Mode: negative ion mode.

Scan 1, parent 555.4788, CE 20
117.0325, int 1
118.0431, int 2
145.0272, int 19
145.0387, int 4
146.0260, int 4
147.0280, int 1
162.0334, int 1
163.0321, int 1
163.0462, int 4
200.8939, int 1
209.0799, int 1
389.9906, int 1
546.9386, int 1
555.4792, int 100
Ion formula C37H63O3-; adduct and structure open. This scan alone may not settle the call. RT = 6.5 min

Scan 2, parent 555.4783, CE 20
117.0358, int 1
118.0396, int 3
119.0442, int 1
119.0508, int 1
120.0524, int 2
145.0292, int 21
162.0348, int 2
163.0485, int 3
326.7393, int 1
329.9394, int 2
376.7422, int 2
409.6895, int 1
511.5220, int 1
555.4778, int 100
Tentatively octacosyl 3-(4-hydroxyphenyl)prop-2-enoate, CCCCCCCCCCCCCCCCCCCCCCCCCCCCOC(=O)C=Cc1ccc(O)cc1 or a related isomer (C37H64O3, [M-H]-). Likely class: Cinnamic acids and derivatives. RT = 6.5 min.
Chance of each structure for C37H64O3 [M-H]-: 0.63 octacosyl 3-(4-hydroxyphenyl)prop-2-enoate, CCCCCCCCCCCCCCCCCCCCCCCCCCCCOC(=O)C=Cc1ccc(O)cc1 | 0.37 something else

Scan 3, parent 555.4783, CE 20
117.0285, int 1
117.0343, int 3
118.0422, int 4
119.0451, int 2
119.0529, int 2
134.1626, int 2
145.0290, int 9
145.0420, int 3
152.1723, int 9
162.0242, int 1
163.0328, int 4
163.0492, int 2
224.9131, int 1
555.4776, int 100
Ion formula C37H63O3-; adduct and structure open. This scan alone may not settle the call. RT = 6.5 min

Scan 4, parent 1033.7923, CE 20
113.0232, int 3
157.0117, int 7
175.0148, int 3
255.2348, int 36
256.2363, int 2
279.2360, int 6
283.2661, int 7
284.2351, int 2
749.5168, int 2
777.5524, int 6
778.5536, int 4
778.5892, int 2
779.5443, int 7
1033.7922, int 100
Fragments: 777.5524 C45H77O10-, 749.5168 C43H73O10-, 283.2661 C18H35O2-, 279.2360 C18H31O2-, 255.2348 C16H31O2-, 113.0232 C5H5O3-. Ion formula probably C61H109O12-. RT = 6.8 min.
Chance of each structure for C61H110O12 [M-H]-: 0.10 CCCCCC=CCC=CCCCCCCCC(=O)OC1C(OCC(COC(=O)CCCCCCCCCCCCCCCCC)OC(=O)CCCCCCCCCCCCCCC)OC(C(=O)O)C(O)C1O | 0.06 CCCCCC=CCC=CCCCCCCCC(=O)OCC(COC1OC(C(=O)O)C(O)C(O)C1OC(=O)CCCCCCCCCCCCCCCCC)OC(=O)CCCCCCCCCCCCCCC | 0.05 CCCCCC=CCC=CCCCCCCCCCC(=O)OC1C(OCC(COC(=O)CCCCCCCCCCCCCCC)OC(=O)CCCCCCCCCCCCCCC)OC(C(=O)O)C(O)C1O | 0.03 CCCCCC=CCC=CCCCCCCCCCCCC(=O)OC1C(OCC(COC(=O)CCCCCCCCCCCCCCC)OC(=O)CCCCCCCCCCCCC)OC(C(=O)O)C(O)C1O | 0.03 CCCCCC=CCC=CCCCCCCCC(=O)OCC(COC1OC(C(=O)O)C(O)C(O)C1OC(=O)CCCCCCCCCCCCCCC)OC(=O)CCCCCCCCCCCCCCCCC | 0.73 something else

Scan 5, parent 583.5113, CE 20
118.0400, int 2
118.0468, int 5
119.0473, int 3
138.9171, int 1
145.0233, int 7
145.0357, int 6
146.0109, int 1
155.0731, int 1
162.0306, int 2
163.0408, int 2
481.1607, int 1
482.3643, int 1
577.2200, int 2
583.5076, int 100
Ion formula C39H67O3-; adduct and structure open. This scan alone may not settle the call. RT = 6.9 min

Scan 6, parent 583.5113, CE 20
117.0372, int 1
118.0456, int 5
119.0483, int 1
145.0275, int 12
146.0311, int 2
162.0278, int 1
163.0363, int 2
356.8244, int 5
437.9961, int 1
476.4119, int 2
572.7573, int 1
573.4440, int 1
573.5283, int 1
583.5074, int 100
Ion formula C39H67O3-; adduct and structure open. This scan alone may not settle the call. RT = 6.9 min

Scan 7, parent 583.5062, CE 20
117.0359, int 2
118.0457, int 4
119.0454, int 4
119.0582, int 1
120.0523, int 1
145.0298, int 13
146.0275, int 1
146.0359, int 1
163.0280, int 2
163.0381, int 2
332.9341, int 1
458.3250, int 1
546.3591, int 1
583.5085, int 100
Tentatively triacontyl 3-(4-hydroxyphenyl)prop-2-enoate, CCCCCCCCCCCCCCCCCCCCCCCCCCCCCCOC(=O)C=Cc1ccc(O)cc1 or a related isomer (C39H68O3, [M-H]-). Likely class: Cinnamic acids and derivatives. This scan alone may not settle the call. RT = 6.9 min.
Chance of each structure for C39H68O3 [M-H]-: 0.64 triacontyl 3-(4-hydroxyphenyl)prop-2-enoate, CCCCCCCCCCCCCCCCCCCCCCCCCCCCCCOC(=O)C=Cc1ccc(O)cc1 | 0.36 something else

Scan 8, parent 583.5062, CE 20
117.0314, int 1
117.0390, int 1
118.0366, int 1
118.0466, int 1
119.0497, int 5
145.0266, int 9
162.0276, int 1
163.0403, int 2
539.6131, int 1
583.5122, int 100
Ion formula C39H67O3-; adduct and structure open. This scan alone may not settle the call. RT = 6.9 min

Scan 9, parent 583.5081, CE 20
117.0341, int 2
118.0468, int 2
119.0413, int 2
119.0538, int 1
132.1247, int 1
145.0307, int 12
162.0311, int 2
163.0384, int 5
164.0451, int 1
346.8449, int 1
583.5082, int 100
Likely formula C39H68O3 ([M-H]-, ion C39H67O3-). Likely class: Cinnamic acids and derivatives. RT = 6.9 min.
Chance of each structure for C39H68O3 [M-H]-: 0.47 triacontyl 3-(4-hydroxyphenyl)prop-2-enoate, CCCCCCCCCCCCCCCCCCCCCCCCCCCCCCOC(=O)C=Cc1ccc(O)cc1 | 0.53 something else

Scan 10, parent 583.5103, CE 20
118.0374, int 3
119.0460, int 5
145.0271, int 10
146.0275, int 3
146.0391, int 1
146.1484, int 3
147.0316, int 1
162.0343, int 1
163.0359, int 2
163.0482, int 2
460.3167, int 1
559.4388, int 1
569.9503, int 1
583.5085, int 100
Ion formula C39H67O3-; adduct and structure open. This scan alone may not settle the call. RT = 6.9 min

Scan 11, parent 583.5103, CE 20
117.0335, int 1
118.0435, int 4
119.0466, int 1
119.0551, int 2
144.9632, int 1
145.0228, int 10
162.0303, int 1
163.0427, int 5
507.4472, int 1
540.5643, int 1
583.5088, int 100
Ion formula C39H67O3-; adduct and structure open. This scan alone may not settle the call. RT = 6.9 min

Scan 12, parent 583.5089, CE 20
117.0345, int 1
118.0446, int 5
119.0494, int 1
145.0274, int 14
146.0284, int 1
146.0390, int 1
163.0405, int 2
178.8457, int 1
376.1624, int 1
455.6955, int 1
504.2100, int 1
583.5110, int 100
Ion formula C39H67O3-; adduct and structure open. This scan alone may not settle the call. RT = 6.9 min

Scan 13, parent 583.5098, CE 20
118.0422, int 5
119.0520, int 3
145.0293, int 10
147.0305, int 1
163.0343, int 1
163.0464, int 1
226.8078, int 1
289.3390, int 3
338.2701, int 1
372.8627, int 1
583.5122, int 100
Assigned ions: 145.0293 C9H5O2-, 119.0520 C8H7O-. Tentatively triacontyl 3-(4-hydroxyphenyl)prop-2-enoate, CCCCCCCCCCCCCCCCCCCCCCCCCCCCCCOC(=O)C=Cc1ccc(O)cc1 or a related isomer (C39H68O3, [M-H]-). Likely class: Cinnamic acids and derivatives. RT = 6.9 min.
Chance of each structure for C39H68O3 [M-H]-: 0.51 triacontyl 3-(4-hydroxyphenyl)prop-2-enoate, CCCCCCCCCCCCCCCCCCCCCCCCCCCCCCOC(=O)C=Cc1ccc(O)cc1 | 0.49 something else

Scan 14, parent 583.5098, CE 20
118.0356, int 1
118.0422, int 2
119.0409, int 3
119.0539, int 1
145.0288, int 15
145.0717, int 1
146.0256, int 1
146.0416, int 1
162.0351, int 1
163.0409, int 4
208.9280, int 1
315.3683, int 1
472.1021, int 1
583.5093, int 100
Tentatively triacontyl 3-(4-hydroxyphenyl)prop-2-enoate, CCCCCCCCCCCCCCCCCCCCCCCCCCCCCCOC(=O)C=Cc1ccc(O)cc1 or a related isomer (C39H68O3, [M-H]-). Likely class: Cinnamic acids and derivatives. This scan alone may not settle the call. RT = 6.9 min.
Chance of each structure for C39H68O3 [M-H]-: 0.64 triacontyl 3-(4-hydroxyphenyl)prop-2-enoate, CCCCCCCCCCCCCCCCCCCCCCCCCCCCCCOC(=O)C=Cc1ccc(O)cc1 | 0.36 something else

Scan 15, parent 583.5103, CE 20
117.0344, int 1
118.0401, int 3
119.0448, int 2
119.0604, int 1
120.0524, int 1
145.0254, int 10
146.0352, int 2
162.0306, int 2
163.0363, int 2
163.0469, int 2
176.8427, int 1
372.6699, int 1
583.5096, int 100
Ion formula C39H67O3-; adduct and structure open. This scan alone may not settle the call. RT = 7.0 min

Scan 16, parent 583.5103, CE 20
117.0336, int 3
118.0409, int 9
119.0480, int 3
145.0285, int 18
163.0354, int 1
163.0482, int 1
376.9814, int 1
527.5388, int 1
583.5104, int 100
Assigned ions: 145.0285 C9H5O2-, 117.0336 C8H5O-. Tentatively triacontyl 3-(4-hydroxyphenyl)prop-2-enoate, CCCCCCCCCCCCCCCCCCCCCCCCCCCCCCOC(=O)C=Cc1ccc(O)cc1 or a related isomer (C39H68O3, [M-H]-). Likely class: Cinnamic acids and derivatives. RT = 7.0 min.
Chance of each structure for C39H68O3 [M-H]-: 0.69 triacontyl 3-(4-hydroxyphenyl)prop-2-enoate, CCCCCCCCCCCCCCCCCCCCCCCCCCCCCCOC(=O)C=Cc1ccc(O)cc1 | 0.31 something else

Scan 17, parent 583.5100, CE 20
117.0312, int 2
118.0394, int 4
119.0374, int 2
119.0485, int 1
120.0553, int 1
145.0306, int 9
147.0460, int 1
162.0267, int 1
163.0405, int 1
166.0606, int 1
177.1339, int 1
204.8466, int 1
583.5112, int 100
Ion formula C39H67O3-; adduct and structure open. This scan alone may not settle the call. RT = 7.0 min

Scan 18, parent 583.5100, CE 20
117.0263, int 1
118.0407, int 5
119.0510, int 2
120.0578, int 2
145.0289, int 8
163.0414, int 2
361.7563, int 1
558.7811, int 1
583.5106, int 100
Fragments: 163.0414 C9H7O3-, 145.0289 C9H5O2-, 119.0510 C8H7O-. Tentatively triacontyl 3-(4-hydroxyphenyl)prop-2-enoate, CCCCCCCCCCCCCCCCCCCCCCCCCCCCCCOC(=O)C=Cc1ccc(O)cc1 or a related isomer (C39H68O3, [M-H]-). Likely class: Cinnamic acids and derivatives. RT = 7.0 min.
Chance of each structure for C39H68O3 [M-H]-: 0.70 triacontyl 3-(4-hydroxyphenyl)prop-2-enoate, CCCCCCCCCCCCCCCCCCCCCCCCCCCCCCOC(=O)C=Cc1ccc(O)cc1 | 0.30 something else

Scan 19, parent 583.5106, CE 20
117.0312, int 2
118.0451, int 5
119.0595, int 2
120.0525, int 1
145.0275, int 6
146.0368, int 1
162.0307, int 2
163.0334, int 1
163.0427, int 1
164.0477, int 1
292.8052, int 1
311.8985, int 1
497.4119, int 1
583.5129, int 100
Ion formula C39H67O3-; adduct and structure open. This scan alone may not settle the call. RT = 7.0 min

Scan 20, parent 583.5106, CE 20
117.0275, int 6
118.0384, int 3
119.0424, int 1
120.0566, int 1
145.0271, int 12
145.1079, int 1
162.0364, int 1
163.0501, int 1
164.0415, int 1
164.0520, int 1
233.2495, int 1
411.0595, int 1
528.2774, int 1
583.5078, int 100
Ion formula C39H67O3-; adduct and structure open. This scan alone may not settle the call. RT = 7.0 min

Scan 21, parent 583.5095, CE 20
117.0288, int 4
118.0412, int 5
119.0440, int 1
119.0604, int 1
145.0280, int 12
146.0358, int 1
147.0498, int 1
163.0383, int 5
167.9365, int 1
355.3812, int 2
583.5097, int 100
Ion formula C39H67O3-; adduct and structure open. This scan alone may not settle the call. RT = 7.0 min

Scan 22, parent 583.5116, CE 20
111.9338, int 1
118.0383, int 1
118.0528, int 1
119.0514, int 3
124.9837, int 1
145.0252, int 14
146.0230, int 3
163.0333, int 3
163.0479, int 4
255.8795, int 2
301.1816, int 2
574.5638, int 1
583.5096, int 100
Ion formula C39H67O3-; adduct and structure open. This scan alone may not settle the call. RT = 7.0 min

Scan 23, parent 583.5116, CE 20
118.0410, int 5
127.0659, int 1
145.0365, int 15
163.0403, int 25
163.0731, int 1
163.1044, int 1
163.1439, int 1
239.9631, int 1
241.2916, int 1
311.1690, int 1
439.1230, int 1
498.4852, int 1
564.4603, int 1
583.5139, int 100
Likely formula C39H68O3 ([M-H]-, ion C39H67O3-). Likely class: Cinnamic acids and derivatives. This scan alone may not settle the call. RT = 7.0 min.
Chance of each structure for C39H68O3 [M-H]-: 0.42 triacontyl 3-(4-hydroxyphenyl)prop-2-enoate, CCCCCCCCCCCCCCCCCCCCCCCCCCCCCCOC(=O)C=Cc1ccc(O)cc1 | 0.58 something else

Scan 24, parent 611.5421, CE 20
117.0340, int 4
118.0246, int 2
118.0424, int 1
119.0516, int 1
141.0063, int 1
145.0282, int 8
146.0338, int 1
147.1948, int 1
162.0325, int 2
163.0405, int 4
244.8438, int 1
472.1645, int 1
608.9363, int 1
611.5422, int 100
Tentatively Randilongin, CCCCCCCCCCCCCCCCCCCCCCCCCCCCCCCCOC(=O)C=Cc1ccc(O)cc1 or a related isomer (C41H72O3, [M-H]-). Likely class: Cinnamic acids and derivatives. RT = 7.4 min.
Chance of each structure for C41H72O3 [M-H]-: 0.60 Randilongin, CCCCCCCCCCCCCCCCCCCCCCCCCCCCCCCCOC(=O)C=Cc1ccc(O)cc1 | 0.40 something else

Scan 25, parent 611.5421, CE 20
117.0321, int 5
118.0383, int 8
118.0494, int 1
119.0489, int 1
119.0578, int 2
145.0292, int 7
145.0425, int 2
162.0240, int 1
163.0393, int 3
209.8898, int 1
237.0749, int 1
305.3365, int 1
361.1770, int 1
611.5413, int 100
Ion formula C41H71O3-; adduct and structure open. This scan alone may not settle the call. RT = 7.4 min

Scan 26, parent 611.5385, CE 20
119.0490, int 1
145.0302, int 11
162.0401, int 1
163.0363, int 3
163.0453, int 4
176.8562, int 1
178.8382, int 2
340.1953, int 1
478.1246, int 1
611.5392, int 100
Tentatively Randilongin, CCCCCCCCCCCCCCCCCCCCCCCCCCCCCCCCOC(=O)C=Cc1ccc(O)cc1 or a related isomer (C41H72O3, [M-H]-). Likely class: Cinnamic acids and derivatives. This scan alone may not settle the call. RT = 7.4 min.
Chance of each structure for C41H72O3 [M-H]-: 0.59 Randilongin, CCCCCCCCCCCCCCCCCCCCCCCCCCCCCCCCOC(=O)C=Cc1ccc(O)cc1 | 0.41 something else

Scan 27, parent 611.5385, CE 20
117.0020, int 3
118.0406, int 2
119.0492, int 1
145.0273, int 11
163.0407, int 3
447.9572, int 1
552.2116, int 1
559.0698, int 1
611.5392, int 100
Ion formula C41H71O3-; adduct and structure open. This scan alone may not settle the call. RT = 7.4 min

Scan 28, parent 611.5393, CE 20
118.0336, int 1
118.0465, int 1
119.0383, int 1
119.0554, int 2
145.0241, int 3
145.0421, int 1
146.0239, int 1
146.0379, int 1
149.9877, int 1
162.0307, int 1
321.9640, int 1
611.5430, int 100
Ion formula C41H71O3-; adduct and structure open. This scan alone may not settle the call. RT = 7.4 min

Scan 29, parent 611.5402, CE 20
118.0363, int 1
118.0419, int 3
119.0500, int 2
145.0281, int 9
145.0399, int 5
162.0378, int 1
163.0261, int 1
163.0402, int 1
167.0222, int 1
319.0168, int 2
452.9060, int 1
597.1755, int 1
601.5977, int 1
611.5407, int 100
Tentatively Randilongin, CCCCCCCCCCCCCCCCCCCCCCCCCCCCCCCCOC(=O)C=Cc1ccc(O)cc1 or a related isomer (C41H72O3, [M-H]-). Likely class: Cinnamic acids and derivatives. This scan alone may not settle the call. RT = 7.4 min.
Chance of each structure for C41H72O3 [M-H]-: 0.62 Randilongin, CCCCCCCCCCCCCCCCCCCCCCCCCCCCCCCCOC(=O)C=Cc1ccc(O)cc1 | 0.38 something else

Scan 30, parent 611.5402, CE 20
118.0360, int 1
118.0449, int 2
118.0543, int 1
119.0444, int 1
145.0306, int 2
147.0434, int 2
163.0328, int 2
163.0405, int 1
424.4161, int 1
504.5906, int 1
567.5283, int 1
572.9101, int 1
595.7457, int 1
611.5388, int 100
Ion formula C41H71O3-; adduct and structure open. This scan alone may not settle the call. RT = 7.4 min

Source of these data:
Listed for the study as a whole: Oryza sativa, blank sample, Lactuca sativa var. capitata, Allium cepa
Mass spectrometer: Waters Xevo G2 Q-Tof
Sample metadata: organism: Ananas comosus; tissue: pericarp
Data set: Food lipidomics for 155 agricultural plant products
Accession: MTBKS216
